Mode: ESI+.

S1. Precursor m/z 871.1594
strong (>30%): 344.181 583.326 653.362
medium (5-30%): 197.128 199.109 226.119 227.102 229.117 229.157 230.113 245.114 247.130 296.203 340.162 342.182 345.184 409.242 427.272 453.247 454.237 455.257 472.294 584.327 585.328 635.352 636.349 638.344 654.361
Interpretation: No annotation. Observed at 258 s.

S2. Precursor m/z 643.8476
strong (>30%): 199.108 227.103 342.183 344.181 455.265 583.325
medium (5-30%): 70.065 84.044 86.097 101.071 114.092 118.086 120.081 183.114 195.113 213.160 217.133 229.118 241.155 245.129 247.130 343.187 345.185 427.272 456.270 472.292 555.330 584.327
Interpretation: By mass alone: 118.086 C5H12NO2+, 114.092 C6H12NO+, 101.071 C4H9N2O+, 86.097 C5H12N+, 84.044 C4H6NO+, 70.065 C4H8N+. Observed at 261 s.

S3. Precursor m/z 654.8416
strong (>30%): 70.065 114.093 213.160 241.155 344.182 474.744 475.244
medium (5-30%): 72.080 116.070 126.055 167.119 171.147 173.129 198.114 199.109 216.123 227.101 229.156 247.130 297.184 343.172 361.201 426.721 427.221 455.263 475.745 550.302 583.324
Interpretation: By mass alone: 116.070 C5H10NO2+, 72.080 C4H10N+, 70.065 C4H8N+. Possible markers: 70.065 (proline immonium). Observed at 261 s.

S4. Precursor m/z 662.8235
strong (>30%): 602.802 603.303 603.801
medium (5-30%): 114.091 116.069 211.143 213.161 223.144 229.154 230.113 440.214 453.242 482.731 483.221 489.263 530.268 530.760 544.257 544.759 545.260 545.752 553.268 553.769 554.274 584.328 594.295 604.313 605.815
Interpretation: Mass differences fit C2H4O2 to 602.802. By mass alone: 114.091 C6H12NO+. Observed at 262 s.

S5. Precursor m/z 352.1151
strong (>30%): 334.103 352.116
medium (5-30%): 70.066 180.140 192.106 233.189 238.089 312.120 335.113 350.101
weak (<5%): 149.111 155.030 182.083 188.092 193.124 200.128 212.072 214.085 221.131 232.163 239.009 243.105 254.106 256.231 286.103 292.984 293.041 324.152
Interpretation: Ion formula probably C18H19NNaO5+. Observed at 266 s.

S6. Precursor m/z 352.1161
strong (>30%): 334.105 [C18H17NNaO4+ loss of H2O] 352.115 [C18H19NNaO5+ (precursor)]
medium (5-30%): 138.058 306.085 [C17H15NaO4+•] 312.124 [C18H18NO4+ loss of HNaO] 334.060 335.110
weak (<5%): 86.095 [C5H12N+] 110.073 111.046 123.041 [C5H8NaO2+] 129.100 151.071 166.125 175.121 189.085 199.027 224.088 226.089 232.144 241.079 251.098 251.141 255.053 [C14H9NO4+•] 258.182 311.228 324.087 350.099
Interpretation: Composition C18H19NNaO5+; not identified further. A better scan would help confirm this. (p = 0.92). Observed at 267 s.

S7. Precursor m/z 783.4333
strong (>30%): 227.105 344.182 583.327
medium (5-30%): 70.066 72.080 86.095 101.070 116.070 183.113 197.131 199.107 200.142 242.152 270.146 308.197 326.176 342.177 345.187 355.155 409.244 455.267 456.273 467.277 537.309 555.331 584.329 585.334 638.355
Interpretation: By mass alone: 116.070 C5H10NO2+, 72.080 C4H10N+. Observed at 270 s.

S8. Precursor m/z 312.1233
strong (>30%): 212.072 240.101 [C15H14NO2+ loss of C3H4O2] 266.084 284.090 [C16H14NO4+ loss of C2H4] 312.123 [C18H18NO4+ (precursor)]
medium (5-30%): 70.063 84.082 116.072 160.048 175.069 178.063 186.098 188.046 [C11H8O3+•] 191.060 197.085 197.102 203.088 217.071 220.111 [C16H14N+ loss of C2H4O4] 223.064 238.086 [C15H12NO2+ loss of C3H6O2] 238.113 241.104 242.118 [C15H16NO2+ loss of C3H2O2] 256.060 [C14H10NO4+ loss of C4H8] 273.134 285.094 291.069
Interpretation: Ion C18H18NO4+, likely [M+H]+ of C18H17NO4; structure open. (p = 0.80). Observed at 272 s.

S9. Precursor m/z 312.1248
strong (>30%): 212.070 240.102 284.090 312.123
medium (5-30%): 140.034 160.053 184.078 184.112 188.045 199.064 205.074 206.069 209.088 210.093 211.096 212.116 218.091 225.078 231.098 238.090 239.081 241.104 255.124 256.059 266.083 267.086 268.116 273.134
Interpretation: Mass differences fit C2H6O to 266.083. By mass alone: 140.034 C6H6NO3+. Observed at 275 s.

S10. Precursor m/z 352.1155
strong (>30%): 334.105 [C18H17NNaO4+ loss of H2O] 352.116 [C18H19NNaO5+ (precursor)]
medium (5-30%): 70.064 [C4H8N+] 208.108 306.078 312.125 335.109 350.101
weak (<5%): 98.972 110.027 110.071 120.085 147.081 [C10H11O+] 160.995 178.121 184.155 212.981 222.991 226.055 233.099 235.118 237.085 240.102 [C15H14NO2+] 251.046 272.936 308.128 319.141 324.086
Interpretation: Composition C18H19NNaO5+; not identified further. A better scan would help confirm this. (p = 0.94). Observed at 276 s.

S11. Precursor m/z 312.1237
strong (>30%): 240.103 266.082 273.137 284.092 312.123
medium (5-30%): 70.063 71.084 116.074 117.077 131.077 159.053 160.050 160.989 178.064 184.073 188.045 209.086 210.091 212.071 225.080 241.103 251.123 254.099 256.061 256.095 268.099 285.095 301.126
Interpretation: Ion C18H18NO4+, likely [M+H]+ of C18H17NO4; structure open. Observed at 277 s.

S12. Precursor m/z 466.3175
strong (>30%): 337.254 412.285 [C26H38NO3+ loss of 3 H2O]
medium (5-30%): 131.085 [C10H11+] 145.100 [C11H13+] 147.118 159.117 [C12H15+] 161.136 171.120 173.134 185.133 [C14H17+] 199.147 [C15H19+] 209.132 [C16H17+] 213.163 [C16H21+] 227.142 [C16H19O+] 227.180 229.158 [C16H21O+] 241.193 242.205 295.250 318.208 319.244 320.244 [C16H34NO5+] 338.256 413.290 430.296
weak (<5%): 158.083 184.094 197.137
Interpretation: [M+H]+ of C26H43NO6, probably glycocholic acid, CC(CCC(=O)NCC(=O)O)C1CCC2C3C(O)CC4CC(O)CCC4(C)C3CC(O)C12C. (p = 0.87). Observed at 278 s.
Candidates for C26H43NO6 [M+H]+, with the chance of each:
  glycocholic acid, CC(CCC(=O)NCC(=O)O)C1CCC2C3C(O)CC4CC(O)CCC4(C)C3CC(O)C12C: 0.87
  something else: 0.13

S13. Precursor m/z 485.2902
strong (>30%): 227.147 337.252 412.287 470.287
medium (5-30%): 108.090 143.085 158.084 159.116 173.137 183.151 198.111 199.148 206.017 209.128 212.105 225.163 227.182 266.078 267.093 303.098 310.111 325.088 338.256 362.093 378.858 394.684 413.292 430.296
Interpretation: By mass alone: 159.116 C12H15+, 143.085 C11H11+. Observed at 287 s.

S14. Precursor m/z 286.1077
strong (>30%): 268.097 [C16H14NO3+ loss of H2O]
medium (5-30%): 212.107 [C14H14NO+ loss of C2H2O3] 269.099
weak (<5%): 138.072 175.015 184.112 [C13H14N+] 196.115 240.237 241.235
Interpretation: Ion C16H16NO4+, likely [M+H]+ of C16H15NO4; structure open. A better scan would help confirm this. (p = 0.83). Observed at 296 s.
Candidates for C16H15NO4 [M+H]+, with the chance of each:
  Coumarin 343, O=C(O)c1cc2cc3c4c(c2oc1=O)CCCN4CCC3: 0.37
  something else: 0.63

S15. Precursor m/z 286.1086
strong (>30%): 268.097 [C16H14NO3+ loss of H2O]
medium (5-30%): 175.015 184.111 [C13H14N+] 212.108 269.099
weak (<5%): 159.068 213.110 240.233
Interpretation: Ion C16H16NO4+, likely [M+H]+ of C16H15NO4; structure open. A better scan would help confirm this. (p = 0.74). Observed at 297 s.
Candidates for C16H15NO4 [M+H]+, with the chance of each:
  Coumarin 343, O=C(O)c1cc2cc3c4c(c2oc1=O)CCCN4CCC3: 0.33
  something else: 0.67

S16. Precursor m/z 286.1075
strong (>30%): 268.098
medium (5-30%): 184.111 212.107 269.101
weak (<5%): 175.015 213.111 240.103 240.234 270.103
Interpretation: Composition C16H16NO4+; not identified further. A better scan would help confirm this. Observed at 298 s.

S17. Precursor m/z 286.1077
strong (>30%): 268.097 [C16H14NO3+ loss of H2O]
medium (5-30%): 184.112 [C13H14N+] 212.107 [C14H14NO+ loss of C2H2O3] 269.100
Interpretation: [M+H]+ of C16H15NO4, probably Coumarin 343, O=C(O)c1cc2cc3c4c(c2oc1=O)CCCN4CCC3. Class: Coumarins and derivatives. (p = 0.82). Observed at 302 s.
Candidates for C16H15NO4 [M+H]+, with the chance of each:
  Coumarin 343, O=C(O)c1cc2cc3c4c(c2oc1=O)CCCN4CCC3: 0.82
  something else: 0.18

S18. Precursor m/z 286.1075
strong (>30%): 268.097 [C16H14NO3+ loss of H2O]
medium (5-30%): 184.112 [C13H14N+] 212.107 [C14H14NO+ loss of C2H2O3] 269.100
weak (<5%): 185.115
Interpretation: [M+H]+ of C16H15NO4, probably Coumarin 343, O=C(O)c1cc2cc3c4c(c2oc1=O)CCCN4CCC3. (p = 0.82). Observed at 303 s.
Candidates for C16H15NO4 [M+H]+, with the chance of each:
  Coumarin 343, O=C(O)c1cc2cc3c4c(c2oc1=O)CCCN4CCC3: 0.82
  something else: 0.18

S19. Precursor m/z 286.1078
strong (>30%): 268.097 [C16H14NO3+ loss of H2O]
medium (5-30%): 184.112 [C13H14N+] 212.107 [C14H14NO+ loss of C2H2O3] 269.100
weak (<5%): 213.110
Interpretation: [M+H]+ of C16H15NO4, probably Coumarin 343, O=C(O)c1cc2cc3c4c(c2oc1=O)CCCN4CCC3. (p = 0.82). Observed at 305 s.
Candidates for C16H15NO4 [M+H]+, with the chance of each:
  Coumarin 343, O=C(O)c1cc2cc3c4c(c2oc1=O)CCCN4CCC3: 0.82
  something else: 0.18

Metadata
Acquired on: impact
Medium: LB
Time: 72 h
Setting: static 24-well plate, 37 C
Run type: medium control
Title: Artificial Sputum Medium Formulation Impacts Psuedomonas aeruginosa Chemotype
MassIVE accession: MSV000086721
